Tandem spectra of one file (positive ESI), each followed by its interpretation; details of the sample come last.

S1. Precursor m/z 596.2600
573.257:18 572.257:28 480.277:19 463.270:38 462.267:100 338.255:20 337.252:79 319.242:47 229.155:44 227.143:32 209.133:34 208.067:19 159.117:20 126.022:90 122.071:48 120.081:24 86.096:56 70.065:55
[M+H]+ of C26H45NO10S2; a weak lead is 3-Sulfocholyltaurine, CC(CCC(=O)NCCS(=O)(=O)O)C1CCC2C3C(O)CC4CC(OS(=O)(=O)O)CCC4(C)C3CC(O)C12C or something close to it. Likely class: Steroids and steroid derivatives. Confidence 0.52. Eluted at 3.5 min.
Assigned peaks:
- 480.277 C22H42NO10+
- 337.252 C24H33O+
- 319.242 C24H31+
- 227.143 C16H19O+
- 209.133 C16H17+
- 159.117 C12H15+
- 126.022 C2H8NO3S+
- 120.081 C8H10N+
- 86.096 C5H12N+
- 70.065 C4H8N+
Structure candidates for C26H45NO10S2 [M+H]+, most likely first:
- 3-Sulfocholyltaurine, CC(CCC(=O)NCCS(=O)(=O)O)C1CCC2C3C(O)CC4CC(OS(=O)(=O)O)CCC4(C)C3CC(O)C12C: 16%
- CC(CCC(=O)NCCS(=O)(=O)O)C1CCC2C3C(OS(=O)(=O)O)CC4CC(O)CCC4(C)C3CC(O)C12C: 8%
- CC(CCC(=O)NCCS(=O)(=O)O)C1CCC2C3C(OS(=O)(=O)O)C(O)C4CC(O)CCC4(C)C3CCC12C: 3%
- not listed: 73%

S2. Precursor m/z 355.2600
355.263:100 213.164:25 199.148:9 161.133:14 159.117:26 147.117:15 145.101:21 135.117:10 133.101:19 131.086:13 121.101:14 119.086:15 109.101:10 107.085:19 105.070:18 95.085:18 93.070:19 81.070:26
Candidate ion formulas, none certain: C19H35N2O4+ (score 0.30, explains 92%). Small ions: 161.133 C12H17+, 159.117 C12H15+, 147.117 C11H15+, 145.101 C11H13+, 135.117 C10H15+, 133.101 C10H13+, 131.086 C10H11+, 121.101 C9H13+, 119.086 C9H11+, 109.101 C8H13+, 107.085 C8H11+, 105.070 C8H9+, 95.085 C7H11+, 93.070 C7H9+, 81.070 C6H9+. Eluted at 3.6 min.

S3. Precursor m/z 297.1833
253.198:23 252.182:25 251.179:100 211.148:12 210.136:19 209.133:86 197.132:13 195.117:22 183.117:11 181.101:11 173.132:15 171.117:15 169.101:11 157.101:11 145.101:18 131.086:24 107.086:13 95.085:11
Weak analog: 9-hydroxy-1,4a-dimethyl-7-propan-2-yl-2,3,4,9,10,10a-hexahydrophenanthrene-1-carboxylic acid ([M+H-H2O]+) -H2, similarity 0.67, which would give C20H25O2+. Candidate ion formulas, none certain: C20H25O2+ (score 0.40, explains 84%). Neutral losses: CH2O2 to 251.179. Small ions: 157.101 C12H13+, 145.101 C11H13+, 131.086 C10H11+, 107.086 C8H11+, 95.085 C7H11+. Eluted at 3.6 min.

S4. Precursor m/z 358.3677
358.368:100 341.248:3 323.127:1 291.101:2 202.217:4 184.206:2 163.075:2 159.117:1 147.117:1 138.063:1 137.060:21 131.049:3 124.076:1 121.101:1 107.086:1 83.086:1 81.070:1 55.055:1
Best ion formula, uncertain: C22H48NO2+. Eluted at 3.7 min.

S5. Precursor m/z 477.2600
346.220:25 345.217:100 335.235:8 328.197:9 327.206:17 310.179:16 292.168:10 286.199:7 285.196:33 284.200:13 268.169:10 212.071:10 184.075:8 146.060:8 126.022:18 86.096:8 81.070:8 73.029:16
Candidate ion formulas, none certain: C25H37N2O7+ (score 0.14, explains 96%). Neutral losses: C5H8O4 to 345.217. Small ions: 86.096 C5H12N+, 81.070 C6H9+, 73.029 C3H5O2+. Eluted at 3.7 min.

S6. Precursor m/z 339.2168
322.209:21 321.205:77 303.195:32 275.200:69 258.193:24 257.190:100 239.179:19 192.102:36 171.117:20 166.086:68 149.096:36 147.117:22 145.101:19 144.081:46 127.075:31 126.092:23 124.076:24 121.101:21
Best ion formula, uncertain: C19H31O5+. This ion alone may not settle the call. Confidence 0.83. Eluted at 3.7 min.
Assigned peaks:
- 321.205 C19H29O4+
- 303.195 C19H27O3+
- 275.200 C18H27O2+
- 257.190 C18H25O+
- 239.179 C18H23+
- 171.117 C13H15+
- 149.096 C10H13O+
- 147.117 C11H15+
- 145.101 C11H13+
- 127.075 C7H11O2+
- 121.101 C9H13+

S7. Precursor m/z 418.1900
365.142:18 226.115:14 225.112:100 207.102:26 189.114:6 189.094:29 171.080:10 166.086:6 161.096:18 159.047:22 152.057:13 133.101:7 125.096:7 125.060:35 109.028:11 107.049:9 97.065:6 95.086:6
Candidate ion formulas, none certain: C19H32NO7S+ (score 0.17, explains 95%). Small ions: 133.101 C10H13+, 95.086 C7H11+. Eluted at 3.7 min.

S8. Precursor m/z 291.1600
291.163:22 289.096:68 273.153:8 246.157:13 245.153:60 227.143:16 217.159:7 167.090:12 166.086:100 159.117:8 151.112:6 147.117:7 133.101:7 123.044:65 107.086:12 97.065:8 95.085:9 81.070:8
Neutral losses: CH2O2 to 245.153, CH2O2 + H2O to 227.143. Small ions: 159.117 C12H15+, 147.117 C11H15+, 133.101 C10H13+, 107.086 C8H11+, 95.085 C7H11+, 81.070 C6H9+. Eluted at 3.8 min.

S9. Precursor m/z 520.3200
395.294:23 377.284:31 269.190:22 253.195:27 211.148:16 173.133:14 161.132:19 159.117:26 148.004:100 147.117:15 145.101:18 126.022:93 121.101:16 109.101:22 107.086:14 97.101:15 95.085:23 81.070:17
Small ions: 173.133 C13H17+, 161.132 C12H17+, 159.117 C12H15+, 147.117 C11H15+, 145.101 C11H13+, 121.101 C9H13+, 109.101 C8H13+, 107.086 C8H11+, 97.101 C7H13+, 95.085 C7H11+, 81.070 C6H9+. Eluted at 3.8 min.

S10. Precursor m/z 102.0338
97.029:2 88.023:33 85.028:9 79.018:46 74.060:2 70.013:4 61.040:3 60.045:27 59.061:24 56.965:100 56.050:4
Unassigned. Eluted at 3.9 min.

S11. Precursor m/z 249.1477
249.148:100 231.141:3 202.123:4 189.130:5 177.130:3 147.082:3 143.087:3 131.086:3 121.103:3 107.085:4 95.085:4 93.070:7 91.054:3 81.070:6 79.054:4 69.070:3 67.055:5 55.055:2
C15H21O3+; most likely C15H20O3 as [M+H]+. No structure assigned. Confidence 0.85. Eluted at 3.9 min.
Assigned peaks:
- 249.148 C15H21O3+ (precursor)
- 131.086 C10H11+
- 121.103 C9H13+
- 107.085 C8H11+
- 95.085 C7H11+
- 93.070 C7H9+
- 91.054 C7H7+
- 81.070 C6H9+
- 79.054 C6H7+
- 69.070 C5H9+
- 67.055 C5H7+
- 55.055 C4H7+
Structure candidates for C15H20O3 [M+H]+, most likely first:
- Atractylenolide III, C=C1CCCC2(C)CC3(O)OC(=O)C(C)=C3CC12: 15%
- Rupestonic acid, C=C(C(=O)O)C1CCC(C)C2CC(=O)C(C)=C2C1: 4%
- not listed: 81%

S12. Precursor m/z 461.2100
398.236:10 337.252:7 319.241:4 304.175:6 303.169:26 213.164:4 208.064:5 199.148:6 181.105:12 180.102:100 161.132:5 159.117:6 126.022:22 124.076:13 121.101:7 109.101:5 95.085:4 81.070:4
Candidate ion formulas, none certain: C24H33N2O5S+ (score 0.13, explains 93%). Small ions: 159.117 C12H15+, 121.101 C9H13+, 109.101 C8H13+. Eluted at 3.9 min.

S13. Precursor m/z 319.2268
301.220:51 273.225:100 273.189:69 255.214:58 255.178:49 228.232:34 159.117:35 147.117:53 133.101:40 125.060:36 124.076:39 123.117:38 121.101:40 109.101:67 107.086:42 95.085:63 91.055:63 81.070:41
C20H31O3+; most likely C20H30O3 as [M+H]+. No structure assigned. Confidence 0.94. Eluted at 3.9 min.
Assigned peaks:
- 159.117 C12H15+
- 147.117 C11H15+
- 133.101 C10H13+
- 125.060 C7H9O2+
- 123.117 C9H15+
- 121.101 C9H13+
- 109.101 C8H13+
- 107.086 C8H11+
- 95.085 C7H11+
- 91.055 C7H7+
- 81.070 C6H9+
Structure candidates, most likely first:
- Steviol, C=C1CC23CCC4C(C)(C(=O)O)CCCC4(C)C2CCC1(O)C3 as [M+H]+: 4%
- Isosteviol, CC12CCC3C(CCC4C(C)(C(=O)O)CCCC34C)(CC1=O)C2 as [M+H]+: 4%
- C=C1CCC2C(C)(C(=O)O)CCCC2(C)C1CCC(=CCO)CO as [M+H-H2O]+: 4%
- Pterokaurene L3, C=C1CC23CCC4C(C)(C(=O)O)CCCC4(C)C2(O)CCC1C3 as [M+H]+: 3%
- not listed: 85%

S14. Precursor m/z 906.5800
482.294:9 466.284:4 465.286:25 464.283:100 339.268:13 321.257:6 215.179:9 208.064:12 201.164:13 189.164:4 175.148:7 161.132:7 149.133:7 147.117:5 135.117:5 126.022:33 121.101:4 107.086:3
Small ions: 161.132 C12H17+, 149.133 C11H17+. Eluted at 4.1 min.

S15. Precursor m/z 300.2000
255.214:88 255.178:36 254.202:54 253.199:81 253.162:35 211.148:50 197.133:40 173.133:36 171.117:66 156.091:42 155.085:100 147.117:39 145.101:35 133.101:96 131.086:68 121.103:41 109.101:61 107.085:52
Neutral losses: CH3NO to 255.178. Small ions: 109.101 C8H13+, 107.085 C8H11+. Eluted at 4.1 min.

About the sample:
Species: Mus musculus
Acquired on: Q Exactive
Study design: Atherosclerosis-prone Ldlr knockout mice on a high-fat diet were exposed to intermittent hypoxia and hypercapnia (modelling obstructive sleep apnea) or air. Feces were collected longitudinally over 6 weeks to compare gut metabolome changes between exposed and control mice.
Run details: material: feces; time: age 14.5 weeks; method: RPLC positive mode Q Exactive; health: obstructive sleep apnea model; genotype: Ldlr knockout; medium: high-fat diet; treatment: intermittent hypoxia and hypercapnia
Data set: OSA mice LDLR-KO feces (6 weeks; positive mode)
